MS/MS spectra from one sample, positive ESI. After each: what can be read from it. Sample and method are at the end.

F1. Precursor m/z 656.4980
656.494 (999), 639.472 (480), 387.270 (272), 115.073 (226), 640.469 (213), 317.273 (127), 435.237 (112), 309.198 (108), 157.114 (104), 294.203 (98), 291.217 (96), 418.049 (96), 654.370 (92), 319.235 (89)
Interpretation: Formula candidates: C39H66N3O5+, score 0.23. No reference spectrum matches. tR 1511 s.

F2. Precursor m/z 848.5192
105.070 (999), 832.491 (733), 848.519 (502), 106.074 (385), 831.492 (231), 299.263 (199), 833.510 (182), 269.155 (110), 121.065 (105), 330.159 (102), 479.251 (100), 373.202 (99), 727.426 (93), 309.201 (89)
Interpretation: Low-mass fragments fit 121.065 C8H9O+, 105.070 C8H9+. No confident formula. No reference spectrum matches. tR 1435 s.

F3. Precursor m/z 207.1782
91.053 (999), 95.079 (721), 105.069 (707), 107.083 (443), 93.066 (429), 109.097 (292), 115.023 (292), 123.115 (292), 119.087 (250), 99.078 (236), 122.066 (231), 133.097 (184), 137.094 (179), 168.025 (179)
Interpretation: No confident formula. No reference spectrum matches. tR 1456 s.

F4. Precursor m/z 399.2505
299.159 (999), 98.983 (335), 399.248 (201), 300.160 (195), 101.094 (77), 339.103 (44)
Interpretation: [M+H]+ of C18H39O7P; a weak lead is Tri(butoxyethyl)phosphate, CCCCOCCOP(=O)(OCCOCCCC)OCCOCCCC or something close to it. Likely class: Organic phosphoric acids and derivatives. tR 1456 s.
Annotated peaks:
- 399.248: precursor
- 299.159: C12H28O6P+
- 98.983: H4O4P+
Structure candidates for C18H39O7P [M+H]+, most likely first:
- Tri(butoxyethyl)phosphate, CCCCOC(C)OP(=O)(OC(C)OCCCC)OC(C)OCCCC: 0.40
- tris[1-(2-methylpropoxy)ethyl] phosphate, CC(C)COC(C)OP(=O)(OC(C)OCC(C)C)OC(C)OCC(C)C: 0.10
- none of these: 0.50

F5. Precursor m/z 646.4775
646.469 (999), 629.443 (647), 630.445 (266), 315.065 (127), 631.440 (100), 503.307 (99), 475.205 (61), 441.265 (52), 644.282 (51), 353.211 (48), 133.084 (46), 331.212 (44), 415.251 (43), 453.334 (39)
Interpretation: Losses from the precursor: NH3 to 629.443. No confident formula. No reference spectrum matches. tR 1288 s.

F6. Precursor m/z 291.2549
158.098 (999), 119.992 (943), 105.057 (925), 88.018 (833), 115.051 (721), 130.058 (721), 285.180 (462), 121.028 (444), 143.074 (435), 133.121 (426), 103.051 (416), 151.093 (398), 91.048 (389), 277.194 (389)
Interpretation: No confident formula. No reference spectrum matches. tR 1348 s.

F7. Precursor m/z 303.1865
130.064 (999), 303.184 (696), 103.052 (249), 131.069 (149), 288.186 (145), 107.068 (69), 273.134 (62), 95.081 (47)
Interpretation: Ion C21H23N2+, likely [M+H]+ of C21H22N2; structure open. Likely class: Indoles and derivatives. tR 1362 s.
Annotated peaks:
- 130.064: C9H8N+

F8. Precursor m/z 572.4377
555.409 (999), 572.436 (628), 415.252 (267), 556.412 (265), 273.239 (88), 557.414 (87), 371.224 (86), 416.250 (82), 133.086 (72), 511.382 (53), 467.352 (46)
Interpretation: Ion C28H62NO10+, likely [M+NH4]+ of C28H58O10; structure open. Likely class: Organooxygen compounds. tR 1402 s.
Annotated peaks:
- 572.436: precursor
- 555.409: C28H59O10+ (loss of NH3)
- 511.382: C26H55O9+ (loss of C2H7NO)
- 415.252: C18H39O10+
- 371.224: C16H35O9+
- 133.086: C6H13O3+
Structure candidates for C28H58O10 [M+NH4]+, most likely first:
- CCCCCCCCCCOCCOCCOCCOCCOCCOCCOCCOCCOCCO: 0.49
- CC(C)CCCCCCCOCCOCCOCCOCCOCCOCCOCCOCCOCCO: 0.04
- none of these: 0.47

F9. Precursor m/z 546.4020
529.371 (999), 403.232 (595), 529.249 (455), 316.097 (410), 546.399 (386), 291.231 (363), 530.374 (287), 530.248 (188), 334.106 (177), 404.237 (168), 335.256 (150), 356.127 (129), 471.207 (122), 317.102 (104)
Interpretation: Composition C29H56NO8+; not identified further. This scan alone may not settle the call. tR 1528 s.

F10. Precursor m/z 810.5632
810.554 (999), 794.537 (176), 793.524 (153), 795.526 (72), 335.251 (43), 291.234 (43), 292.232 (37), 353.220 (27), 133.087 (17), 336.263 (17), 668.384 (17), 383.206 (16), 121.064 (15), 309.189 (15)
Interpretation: Tentative composition C41H80NO14+. tR 1506 s.
Annotated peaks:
- 810.554: precursor
- 793.524: C41H77O14+ (loss of NH3)
- 668.384: C31H58NO14+
- 383.206: C20H31O7+
- 309.189: C14H29O7+
- 121.064: C8H9O+

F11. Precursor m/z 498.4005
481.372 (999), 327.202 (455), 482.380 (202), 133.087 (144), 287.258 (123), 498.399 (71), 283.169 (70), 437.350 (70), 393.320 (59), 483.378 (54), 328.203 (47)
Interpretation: Losses from the precursor: NH3 to 481.372. No confident formula. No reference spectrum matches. tR 1524 s.

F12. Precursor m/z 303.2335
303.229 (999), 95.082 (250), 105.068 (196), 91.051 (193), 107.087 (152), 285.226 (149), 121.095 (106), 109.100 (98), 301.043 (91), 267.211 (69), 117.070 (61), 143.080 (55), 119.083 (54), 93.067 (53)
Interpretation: Composition C20H31O2+; not identified further. tR 1399 s.

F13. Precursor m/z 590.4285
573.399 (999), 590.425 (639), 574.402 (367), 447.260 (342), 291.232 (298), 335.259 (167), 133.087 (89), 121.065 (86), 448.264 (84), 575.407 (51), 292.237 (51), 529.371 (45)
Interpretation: Tentative composition C31H60NO9+. tR 1541 s.
Annotated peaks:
- 590.425: precursor
- 573.399: C31H57O9+ (loss of NH3)
- 529.371: C29H53O8+ (loss of C2H7NO)
- 447.260: C22H39O9+
- 291.232: C19H31O2+
Structure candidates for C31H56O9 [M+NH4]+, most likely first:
- CCCCCCCCCc1ccc(OCCOCCOCCOCCOCCOCCOCCOCCO)cc1: 0.13
- CCCCCCC(C)(C)c1ccc(OCCOCCOCCOCCOCCOCCOCCOCCO)cc1: 0.07
- none of these: 0.80

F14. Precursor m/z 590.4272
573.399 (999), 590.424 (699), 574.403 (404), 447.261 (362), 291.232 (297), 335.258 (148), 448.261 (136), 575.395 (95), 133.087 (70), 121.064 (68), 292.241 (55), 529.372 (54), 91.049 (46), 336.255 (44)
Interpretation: Tentative composition C31H60NO9+. tR 1527 s.
Annotated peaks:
- 590.424: precursor
- 573.399: C31H57O9+ (loss of NH3)
- 529.372: C29H53O8+ (loss of C2H7NO)
- 291.232: C19H31O2+
- 121.064: C8H9O+
Structure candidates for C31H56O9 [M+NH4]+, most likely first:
- CCCCCCCCCc1ccc(OCCOCCOCCOCCOCCOCCOCCOCCO)cc1: 0.13
- CCCCCCC(C)(C)c1ccc(OCCOCCOCCOCCOCCOCCOCCOCCO)cc1: 0.07
- none of these: 0.80

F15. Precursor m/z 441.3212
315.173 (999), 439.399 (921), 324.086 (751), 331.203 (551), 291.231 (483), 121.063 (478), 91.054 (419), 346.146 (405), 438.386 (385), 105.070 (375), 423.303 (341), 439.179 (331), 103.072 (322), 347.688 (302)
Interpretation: Low-mass fragments fit 105.070 C8H9+, 91.054 C7H7+. Commonly read as 91.054 (benzyl or tropylium), though other structures fit. No confident formula. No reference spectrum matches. tR 1556 s.

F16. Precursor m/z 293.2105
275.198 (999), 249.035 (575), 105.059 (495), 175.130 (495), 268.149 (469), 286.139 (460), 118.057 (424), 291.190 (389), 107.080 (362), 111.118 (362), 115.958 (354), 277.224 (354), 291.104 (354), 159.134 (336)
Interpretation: Losses from the precursor: H2O to 275.198. No confident formula. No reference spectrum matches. tR 1332 s.

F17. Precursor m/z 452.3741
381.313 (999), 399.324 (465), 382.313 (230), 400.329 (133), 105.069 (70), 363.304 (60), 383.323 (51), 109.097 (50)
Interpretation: Tentative composition C27H50NO4+. tR 1324 s.
Annotated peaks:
- 399.324: C27H43O2+ (loss of 2 H2O + NH3)
- 381.313: C27H41O+ (loss of H9NO3)
- 363.304: C27H39+ (loss of H11NO4)
- 105.069: C8H9+
Structure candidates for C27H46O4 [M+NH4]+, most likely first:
- 7alpha,12alpha,24-trihydroxy-5beta-cholestan-3-one, CC(C)C(O)CCC(C)C1CCC2C3C(O)CC4CC(=O)CCC4(C)C3CC(O)C12C: 0.04
- 5alpha-Cholest-25-ene-3alpha,7alpha,12alpha,26-tetrol, CC(=CO)CCCC(C)C1CCC2C3C(O)CC4CC(O)CCC4(C)C3CC(O)C12C: 0.04
- 3alpha,12alpha,25-Trihydroxy-5beta-cholestan-7-one, CC(CCCC(C)(C)O)C1CCC2C3C(=O)CC4CC(O)CCC4(C)C3CC(O)C12C: 0.03
- none of these: 0.89

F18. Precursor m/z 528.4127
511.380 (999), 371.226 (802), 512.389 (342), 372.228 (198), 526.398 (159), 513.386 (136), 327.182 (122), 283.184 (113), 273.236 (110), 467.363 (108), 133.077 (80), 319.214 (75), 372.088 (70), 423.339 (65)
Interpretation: Ion C26H58NO9+, likely [M+NH4]+ of C26H54O9; structure open. Likely class: Organooxygen compounds. This scan alone may not settle the call. tR 1404 s.
Annotated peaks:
- 511.380: C26H55O9+ (loss of NH3)
- 371.226: C16H35O9+
Structure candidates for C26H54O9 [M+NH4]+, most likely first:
- CCCCCCCCCCOCCOCCOCCOCCOCCOCCOCCOCCO: 0.43
- CC(C)CCCCCCCOCCOCCOCCOCCOCCOCCOCCOCCO: 0.04
- CCCCCC(CCC)COCCOCCOCCOCCOCCOCCOCCOCCO: 0.04
- none of these: 0.49

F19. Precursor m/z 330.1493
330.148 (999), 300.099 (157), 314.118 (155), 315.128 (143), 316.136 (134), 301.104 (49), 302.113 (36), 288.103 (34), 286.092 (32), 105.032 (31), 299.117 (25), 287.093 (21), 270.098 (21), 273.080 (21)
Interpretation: Ion C22H20NO2+, likely [M+H]+ of C22H19NO2; structure open. tR 1461 s.

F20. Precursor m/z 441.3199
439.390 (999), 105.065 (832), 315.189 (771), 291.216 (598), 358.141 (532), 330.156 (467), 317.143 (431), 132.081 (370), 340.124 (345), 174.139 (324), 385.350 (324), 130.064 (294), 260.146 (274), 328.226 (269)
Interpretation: Low-mass fragments fit 132.081 C9H10N+, 130.064 C9H8N+, 105.065 C3H9N2O2+. Commonly read as 130.064 (indole methylene), though other structures fit. No confident formula. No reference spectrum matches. tR 1551 s.

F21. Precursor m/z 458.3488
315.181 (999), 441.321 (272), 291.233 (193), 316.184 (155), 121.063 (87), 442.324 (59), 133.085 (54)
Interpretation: Ion C25H48NO6+, likely [M+NH4]+ of C25H44O6; structure open. tR 1556 s.

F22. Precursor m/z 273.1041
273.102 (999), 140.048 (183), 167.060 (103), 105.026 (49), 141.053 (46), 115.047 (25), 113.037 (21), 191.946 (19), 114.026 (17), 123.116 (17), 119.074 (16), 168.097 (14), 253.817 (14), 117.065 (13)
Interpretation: Ion C18H13N2O+, likely [M+H]+ of C18H12N2O; structure open. This scan alone may not settle the call. tR 1317 s.
Annotated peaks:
- 273.102: precursor
- 167.060: C11H7N2+
- 140.048: C10H6N+
Structure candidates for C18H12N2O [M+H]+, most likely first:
- phenyl(9H-pyrido[3,4-b]indol-1-yl)methanone, O=C(c1ccccc1)c1nccc2c1[nH]c1ccccc12: 0.10
- none of these: 0.90

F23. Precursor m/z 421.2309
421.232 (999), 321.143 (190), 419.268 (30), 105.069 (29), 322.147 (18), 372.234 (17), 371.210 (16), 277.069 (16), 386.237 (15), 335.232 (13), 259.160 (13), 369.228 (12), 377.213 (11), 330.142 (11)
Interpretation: [M+Na]+ of C18H39O7P; a weak lead is Tri(butoxyethyl)phosphate, CCCCOCCOP(=O)(OCCOCCCC)OCCOCCCC or something close to it. This ion alone may not settle the call. tR 1454 s.
Annotated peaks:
- 421.232: precursor
- 335.232: C17H36O4P+ (loss of CH3NaO3)
- 321.143: C12H27NaO6P+
- 105.069: C8H9+

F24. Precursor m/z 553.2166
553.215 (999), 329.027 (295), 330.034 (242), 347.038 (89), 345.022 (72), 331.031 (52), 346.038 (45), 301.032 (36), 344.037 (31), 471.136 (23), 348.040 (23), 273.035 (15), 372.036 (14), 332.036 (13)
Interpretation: Formula candidates: C27H34N2NaO9+, score 0.14. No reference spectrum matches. tR 1295 s.

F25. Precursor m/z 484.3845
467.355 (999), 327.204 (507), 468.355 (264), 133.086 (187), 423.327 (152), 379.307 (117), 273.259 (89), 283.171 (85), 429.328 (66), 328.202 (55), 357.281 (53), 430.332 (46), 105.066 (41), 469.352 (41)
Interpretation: Tentative composition C24H54NO8+. This scan alone may not settle the call. tR 1410 s.
Annotated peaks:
- 467.355: C24H51O8+ (loss of NH3)
- 423.327: C22H47O7+ (loss of C2H7NO)
- 379.307: C23H41NO3+•
- 133.086: C6H13O3+
Structure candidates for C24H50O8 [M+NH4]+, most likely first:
- CCCCCCCCCCOCCOCCOCCOCCOCCOCCOCCO: 0.26
- CC(C)CCCCCCCOCCOCCOCCOCCOCCOCCOCCO: 0.03
- none of these: 0.71

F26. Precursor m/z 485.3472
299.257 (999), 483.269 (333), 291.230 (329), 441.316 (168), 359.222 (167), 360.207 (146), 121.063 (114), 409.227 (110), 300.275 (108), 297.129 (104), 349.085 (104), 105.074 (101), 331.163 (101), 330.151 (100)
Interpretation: Tentative composition C27H49O7+. This ion alone may not settle the call. tR 1553 s.
Annotated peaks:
- 441.316: C25H45O6+ (loss of C2H4O)
- 299.257: C18H35O3+
- 291.230: C19H31O2+
- 121.063: C8H9O+

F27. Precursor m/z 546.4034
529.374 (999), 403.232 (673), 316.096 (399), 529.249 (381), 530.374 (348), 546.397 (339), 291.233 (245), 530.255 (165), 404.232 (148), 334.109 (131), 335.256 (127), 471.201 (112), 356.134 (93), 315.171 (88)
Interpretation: Tentative composition C29H56NO8+. This scan alone may not settle the call. tR 1525 s.

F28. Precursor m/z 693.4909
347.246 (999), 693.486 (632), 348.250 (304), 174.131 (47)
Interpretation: Possibly a dimer of the ion at 347.246. Formula candidates: C35H69N2O11+, score 0.10. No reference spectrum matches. tR 1320 s.

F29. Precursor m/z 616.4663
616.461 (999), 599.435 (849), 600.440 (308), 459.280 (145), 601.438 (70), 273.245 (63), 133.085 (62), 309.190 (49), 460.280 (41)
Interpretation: [M+NH4]+ of C30H62O11; a weak lead is CCCCCCCCCCOCCOCCOCCOCCOCCOCCOCCOCCOCCOCCO or something close to it. Likely class: Organooxygen compounds. tR 1398 s.
Annotated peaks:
- 616.461: precursor
- 599.435: C30H63O11+ (loss of NH3)
- 459.280: C20H43O11+
- 309.190: C14H29O7+
- 133.085: C6H13O3+
Structure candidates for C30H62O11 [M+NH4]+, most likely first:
- CCCCCCCCCCOCCOCCOCCOCCOCCOCCOCCOCCOCCOCCO: 0.51
- none of these: 0.49

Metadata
Source: Bacteria (unidentified marine isolate)
Acquired on: micrOTOF-Q II
Insecticidal activity class: C
Extract: ethyl acetate
Medium: A1 liquid medium
Material: bacterial culture extract
Method: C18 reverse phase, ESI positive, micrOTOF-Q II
Setting: cnidarian-associated
Dataset: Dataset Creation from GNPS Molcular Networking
